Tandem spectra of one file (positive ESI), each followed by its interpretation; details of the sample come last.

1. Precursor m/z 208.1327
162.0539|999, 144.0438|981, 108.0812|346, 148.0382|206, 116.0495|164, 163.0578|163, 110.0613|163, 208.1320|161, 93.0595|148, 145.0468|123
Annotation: Ion formula C12H18NO2+; adduct and structure open. Much of the strong signal is not assigned to this ion. Retention time: 39 s.

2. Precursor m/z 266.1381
166.0858|999 "C9H12NO2+", 165.1011|550, 266.1409|354 "C14H20NO4+ (precursor)", 167.0847|175 "C13H11+", 148.0762|154 "C9H10NO+", 120.0817|140 "C8H10N+", 152.0682|121, 168.0620|119, 101.0597|115 "C5H9O2+", 151.0599|104
Annotation: Ion formula probably C14H20NO4+. Confidence 0.80. Retention time: 40 s.

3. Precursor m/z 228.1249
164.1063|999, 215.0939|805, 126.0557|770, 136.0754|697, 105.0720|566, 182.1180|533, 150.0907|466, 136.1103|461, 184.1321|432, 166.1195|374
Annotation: Ion formula probably C11H18NO4+. This scan alone may not settle the call. Retention time: 41 s.

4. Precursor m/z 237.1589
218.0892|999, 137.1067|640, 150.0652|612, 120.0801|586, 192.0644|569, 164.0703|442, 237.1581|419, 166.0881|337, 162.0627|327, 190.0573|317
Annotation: Ion formula probably C13H21N2O2+. This scan alone may not settle the call. Much of the strong signal is not assigned to this ion. Retention time: 53 s.

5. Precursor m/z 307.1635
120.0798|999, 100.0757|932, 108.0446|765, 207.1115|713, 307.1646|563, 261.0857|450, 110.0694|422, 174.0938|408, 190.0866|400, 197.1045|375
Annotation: Formula candidates: C16H23N2O4+ 0.23. Retention time: 59 s.

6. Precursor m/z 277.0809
231.0757|999 "C12H11N2O3+", 232.0791|130, 162.0542|106 "C9H8NO2+", 158.0594|104 "C10H8NO+", 130.0655|86 "C9H8N+", 185.0699|82 "C11H9N2O+", 277.0840|74 "C13H13N2O5+ (precursor)", 159.0911|66 "C10H11N2+", 230.0781|62, 132.0803|55 "C9H10N+"
Annotation: C13H13N2O5+; most likely C13H12N2O5 as [M+H]+. No structure assigned. Confidence 0.83. Retention time: 60 s.

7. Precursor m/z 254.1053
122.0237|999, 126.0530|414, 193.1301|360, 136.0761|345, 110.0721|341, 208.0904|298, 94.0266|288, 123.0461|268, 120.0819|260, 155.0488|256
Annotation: Small ions: 136.0761 C8H10NO+. Possible markers: 136.0761 (tyrosine immonium). Retention time: 73 s.

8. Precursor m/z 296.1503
136.0755|999 "C8H10NO+", 296.1489|779 "C15H22NO5+ (precursor)", 196.0957|731 "C10H14NO3+", 178.0848|698 "C10H12NO2+", 120.0818|480 "C8H10N+", 119.0502|270 "C8H7O+", 180.1121|266, 164.0703|237 "C9H10NO2+", 189.0929|220, 177.0971|218
Annotation: Ion formula probably C15H22NO5+. Confidence 0.60. Retention time: 86 s.

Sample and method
The study covers: Homo sapiens, Rattus norvegicus
Acquired on: maXis
Preparation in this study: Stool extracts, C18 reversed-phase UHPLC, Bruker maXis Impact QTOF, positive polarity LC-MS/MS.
Material: stool
Method: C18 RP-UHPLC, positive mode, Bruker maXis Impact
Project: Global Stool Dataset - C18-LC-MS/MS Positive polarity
Keywords: Stool
